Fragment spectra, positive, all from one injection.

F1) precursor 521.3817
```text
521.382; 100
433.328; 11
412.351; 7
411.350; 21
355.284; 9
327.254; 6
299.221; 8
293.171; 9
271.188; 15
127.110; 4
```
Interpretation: The ion is C29H54NaO6+. Retention 647 s.

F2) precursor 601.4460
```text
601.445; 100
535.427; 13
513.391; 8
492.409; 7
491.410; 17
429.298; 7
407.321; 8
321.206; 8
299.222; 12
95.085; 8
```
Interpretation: Best ion formula, uncertain: C35H62NaO6+. Retention 678 s.
Annotated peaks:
- 601.445 = precursor
- 429.298 = C25H42NaO4+
- 321.206 = C19H29O4+
- 299.222 = C17H31O4+
- 95.085 = C7H11+

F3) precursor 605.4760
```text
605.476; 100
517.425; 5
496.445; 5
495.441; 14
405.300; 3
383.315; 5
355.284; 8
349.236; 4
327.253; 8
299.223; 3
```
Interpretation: Best ion formula, uncertain: C35H66NaO6+. Retention 744 s.
Annotated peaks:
- 605.476 = precursor
- 405.300 = C23H42NaO4+
- 383.315 = C21H44NaO4+
- 355.284 = C21H39O4+
- 349.236 = C19H34NaO4+
- 327.253 = C19H35O4+
- 299.223 = C17H31O4+

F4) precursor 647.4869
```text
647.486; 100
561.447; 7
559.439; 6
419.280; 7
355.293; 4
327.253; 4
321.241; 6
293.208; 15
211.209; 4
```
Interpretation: Best ion formula, uncertain: C37H68NaO7+. Retention 667 s.

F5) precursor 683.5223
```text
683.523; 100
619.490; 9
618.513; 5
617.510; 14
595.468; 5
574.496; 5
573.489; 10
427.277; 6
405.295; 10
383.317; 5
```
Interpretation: Likely inorganic or metal-containing ion. This scan alone may not settle the call. Estimated probability 0.78. Retention 757 s.

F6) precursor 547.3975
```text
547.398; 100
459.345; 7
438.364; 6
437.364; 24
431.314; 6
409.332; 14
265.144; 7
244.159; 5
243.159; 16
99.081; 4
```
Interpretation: Best ion formula, uncertain: C31H56NaO6+. Retention 650 s.
Annotated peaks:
- 547.398 = precursor
- 459.345 = C27H48NaO4+ (loss of C4H8O2)
- 437.364 = C27H49O4+
- 431.314 = C25H44NaO4+
- 409.332 = C25H45O4+
- 265.144 = C15H21O4+
- 243.159 = C13H23O4+
- 99.081 = C6H11O+

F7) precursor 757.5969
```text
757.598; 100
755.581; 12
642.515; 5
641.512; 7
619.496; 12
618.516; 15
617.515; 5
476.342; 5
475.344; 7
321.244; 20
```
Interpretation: Best ion formula, uncertain: C45H82NaO7+. Retention 763 s.
Annotated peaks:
- 757.598 = precursor
- 641.512 = C39H70NaO5+
- 619.496 = C38H67O6+
- 475.344 = C29H47O5+
- 321.244 = C20H33O3+

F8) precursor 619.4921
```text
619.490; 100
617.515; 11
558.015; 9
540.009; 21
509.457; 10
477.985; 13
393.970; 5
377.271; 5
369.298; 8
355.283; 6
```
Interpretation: The ion is C36H68NaO6+. This scan alone may not settle the call. Retention 767 s.

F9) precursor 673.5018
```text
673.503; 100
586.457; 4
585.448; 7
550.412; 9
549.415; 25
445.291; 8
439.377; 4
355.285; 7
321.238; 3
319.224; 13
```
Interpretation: Best ion formula, uncertain: C39H70NaO7+. Retention 672 s.
Annotated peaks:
- 673.503 = precursor
- 586.457 = C35H63NaO5+•
- 439.377 = C25H52NaO4+
- 355.285 = C21H39O4+
- 319.224 = C18H32NaO3+

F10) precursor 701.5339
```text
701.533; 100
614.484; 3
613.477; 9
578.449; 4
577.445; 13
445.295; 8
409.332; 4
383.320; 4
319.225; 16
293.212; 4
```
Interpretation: Best ion formula, uncertain: C41H74NaO7+. Retention 701 s.
Annotated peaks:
- 701.533 = precursor
- 577.445 = C33H62NaO6+
- 445.295 = C25H42NaO5+
- 409.332 = C25H45O4+
- 319.225 = C18H32NaO3+
- 293.212 = C18H29O3+

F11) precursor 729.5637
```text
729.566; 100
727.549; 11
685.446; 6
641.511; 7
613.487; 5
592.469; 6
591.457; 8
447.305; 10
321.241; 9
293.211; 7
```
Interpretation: Best ion formula, uncertain: C43H78NaO7+. Retention 726 s.

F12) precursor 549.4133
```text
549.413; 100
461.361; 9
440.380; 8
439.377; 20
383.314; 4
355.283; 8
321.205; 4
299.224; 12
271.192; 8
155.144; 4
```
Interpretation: Best ion formula, uncertain: C31H58NaO6+. Retention 673 s.
Annotated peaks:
- 549.413 = precursor
- 461.361 = C27H50NaO4+ (loss of C4H8O2)
- 439.377 = C25H52NaO4+
- 383.314 = C21H44NaO4+
- 355.283 = C19H40NaO4+
- 321.205 = C17H30NaO4+
- 299.224 = C17H31O4+
- 271.192 = C15H27O4+
- 155.144 = C10H19O+

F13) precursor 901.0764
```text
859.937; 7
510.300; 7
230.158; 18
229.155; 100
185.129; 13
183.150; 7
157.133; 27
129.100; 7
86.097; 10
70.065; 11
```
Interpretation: Low-mass fragments fit 86.097 C5H12N+, 70.065 C4H8N+. No confident formula. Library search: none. Retention 276 s.

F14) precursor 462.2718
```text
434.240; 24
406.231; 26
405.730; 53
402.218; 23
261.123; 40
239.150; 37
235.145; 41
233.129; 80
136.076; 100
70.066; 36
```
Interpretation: Low-mass fragments fit 136.076 C8H10NO+. Commonly read as 136.076 (tyrosine immonium), though other structures fit. No confident formula. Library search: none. Retention 244 s.

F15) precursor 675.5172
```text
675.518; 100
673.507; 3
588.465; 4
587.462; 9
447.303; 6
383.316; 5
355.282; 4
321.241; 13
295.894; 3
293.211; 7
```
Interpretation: Best ion formula, uncertain: C39H72NaO7+. Retention 693 s.

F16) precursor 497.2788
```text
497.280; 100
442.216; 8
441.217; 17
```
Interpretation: Ion C28H43NaO4P+, likely [M+Na]+ of C28H43O4P; structure open. Class: Organic phosphoric acids and derivatives. Another ion of the same compound would help confirm this. Estimated probability 0.84. Retention 489 s.
Annotated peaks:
- 497.280 = precursor
- 441.217 = C24H35NaO4P+ (loss of C4H8)

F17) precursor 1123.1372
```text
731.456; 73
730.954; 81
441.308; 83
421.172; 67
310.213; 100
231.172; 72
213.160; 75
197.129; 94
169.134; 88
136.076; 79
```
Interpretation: Low-mass fragments fit 169.134 C9H17N2O+, 136.076 C8H10NO+. Commonly read as 136.076 (tyrosine immonium), though other structures fit. No confident formula. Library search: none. Retention 314 s.

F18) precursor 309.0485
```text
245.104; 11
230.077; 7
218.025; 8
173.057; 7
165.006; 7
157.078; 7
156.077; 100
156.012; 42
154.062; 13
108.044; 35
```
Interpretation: Low-mass fragments fit 173.057 C6H9N2O4+, 154.062 C6H8N3O2+, 108.044 C6H6NO+. No confident formula. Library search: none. Retention 258 s.

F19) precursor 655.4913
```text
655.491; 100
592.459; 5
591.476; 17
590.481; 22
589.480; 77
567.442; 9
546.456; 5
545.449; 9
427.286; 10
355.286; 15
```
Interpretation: Ion C39H68NaO6+, likely [M+Na]+ of C39H68O6; structure open. Class: Glycerolipids. Estimated probability 0.80. Retention 718 s.
Annotated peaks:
- 655.491 = precursor
- 591.476 = C38H64NaO3+ (loss of CH2O2 + H2O)
- 589.480 = C35H66NaO5+ (loss of C4H2O)
- 567.442 = C37H59O4+ (loss of C2H9NaO2)
- 355.286 = C21H39O4+

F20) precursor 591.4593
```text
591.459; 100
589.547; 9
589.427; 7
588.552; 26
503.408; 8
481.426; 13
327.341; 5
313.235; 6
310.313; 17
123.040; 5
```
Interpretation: Best ion formula, uncertain: C34H64NaO6+. This scan alone may not settle the call. Retention 723 s.

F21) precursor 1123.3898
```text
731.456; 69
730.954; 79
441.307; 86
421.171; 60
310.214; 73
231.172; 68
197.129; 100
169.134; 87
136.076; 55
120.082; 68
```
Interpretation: Low-mass fragments fit 169.134 C9H17N2O+, 136.076 C8H10NO+. Commonly read as 136.076 (tyrosine immonium), though other structures fit. No confident formula. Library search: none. Retention 313 s.

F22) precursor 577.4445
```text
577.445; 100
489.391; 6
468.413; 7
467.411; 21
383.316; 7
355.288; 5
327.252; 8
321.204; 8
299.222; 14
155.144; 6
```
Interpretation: Best ion formula, uncertain: C33H62NaO6+. Retention 705 s.
Annotated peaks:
- 577.445 = precursor
- 467.411 = C29H55O4+
- 383.316 = C23H43O4+
- 327.252 = C17H36NaO4+
- 321.204 = C17H30NaO4+
- 299.222 = C17H31O4+
- 155.144 = C10H19O+

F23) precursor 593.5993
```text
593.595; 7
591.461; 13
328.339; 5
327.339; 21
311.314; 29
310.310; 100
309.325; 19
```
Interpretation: Ranked ion formulas (unconfirmed): C38H77N2O2+ (score 0.23, explains 33%). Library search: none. Retention 713 s.

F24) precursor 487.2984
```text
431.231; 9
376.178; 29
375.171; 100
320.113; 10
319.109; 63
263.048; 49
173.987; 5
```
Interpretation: The ion is C29H44O4P+. Retention 481 s.

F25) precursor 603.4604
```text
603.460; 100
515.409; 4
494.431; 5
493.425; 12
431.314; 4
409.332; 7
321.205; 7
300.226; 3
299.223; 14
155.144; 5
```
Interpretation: Best ion formula, uncertain: C35H64NaO6+. Retention 706 s.
Annotated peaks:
- 603.460 = precursor
- 515.409 = C31H56NaO4+ (loss of C4H8O2)
- 431.314 = C25H44NaO4+
- 409.332 = C25H45O4+
- 321.205 = C17H30NaO4+
- 299.223 = C17H31O4+
- 155.144 = C10H19O+

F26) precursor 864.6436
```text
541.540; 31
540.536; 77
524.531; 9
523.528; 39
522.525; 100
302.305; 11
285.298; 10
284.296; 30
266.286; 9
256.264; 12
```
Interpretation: A weak lead: Hex2Cer 34:0;O2, C46H89NO13, [M+H]+. Estimated probability 0.63. Retention 614 s.
Annotated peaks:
- 540.536 = C34H70NO3+
- 522.525 = C34H68NO2+
- 302.305 = C18H40NO2+
- 284.296 = C18H38NO+
- 266.286 = C18H36N+
- 256.264 = C16H34NO+

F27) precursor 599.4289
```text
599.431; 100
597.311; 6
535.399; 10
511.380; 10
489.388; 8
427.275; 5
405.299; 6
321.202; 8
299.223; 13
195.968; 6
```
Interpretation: Best ion formula, uncertain: C35H60NaO6+. Retention 659 s.
Annotated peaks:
- 599.431 = precursor
- 511.380 = C33H51O4+ (loss of C2H9NaO2)
- 405.299 = C23H42NaO4+
- 299.223 = C17H31O4+

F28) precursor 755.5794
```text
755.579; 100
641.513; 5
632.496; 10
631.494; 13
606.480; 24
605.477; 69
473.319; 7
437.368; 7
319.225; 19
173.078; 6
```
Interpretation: Best ion formula, uncertain: C45H80NaO7+. Retention 740 s.
Annotated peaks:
- 755.579 = precursor
- 641.513 = C39H70NaO5+
- 319.225 = C18H32NaO3+
- 173.078 = C6H14NaO4+

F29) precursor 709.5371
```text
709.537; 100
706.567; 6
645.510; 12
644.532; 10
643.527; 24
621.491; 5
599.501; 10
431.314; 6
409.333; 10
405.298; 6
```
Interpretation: Best ion formula, uncertain: C43H74NaO6+. Retention 761 s.
Annotated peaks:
- 709.537 = precursor
- 643.527 = C39H72NaO5+ (loss of C4H2O)
- 621.491 = C41H65O4+ (loss of C2H9NaO2)
- 599.501 = C37H68NaO4+
- 431.314 = C25H44NaO4+
- 409.333 = C25H45O4+
- 405.298 = C23H42NaO4+

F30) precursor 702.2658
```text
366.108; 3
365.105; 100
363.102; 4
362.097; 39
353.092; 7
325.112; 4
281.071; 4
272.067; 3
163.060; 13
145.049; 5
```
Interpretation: Ranked ion formulas (unconfirmed): C33H46NNaO12P+ (score 0.14, explains 97%). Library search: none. Retention 26 s.

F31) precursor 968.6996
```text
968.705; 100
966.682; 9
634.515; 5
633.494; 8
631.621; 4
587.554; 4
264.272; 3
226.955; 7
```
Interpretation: The ion is C52H99NNaO13+. Another ion of the same compound would help confirm this. Retention 786 s.

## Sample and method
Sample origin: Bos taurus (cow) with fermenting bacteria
Mass spectrometer: maXis
Preparation in this study: Ethanol-water extraction (FoodOmics protocol); C18 reverse-phase UHPLC, Bruker maXis Impact HD, ESI positive, MS and MS/MS; sulfadimethoxine internal standard.
Material: organic milk
Extract: ethanol-water (9:1)
Method: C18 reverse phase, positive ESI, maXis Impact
Brand: Horizon
Project: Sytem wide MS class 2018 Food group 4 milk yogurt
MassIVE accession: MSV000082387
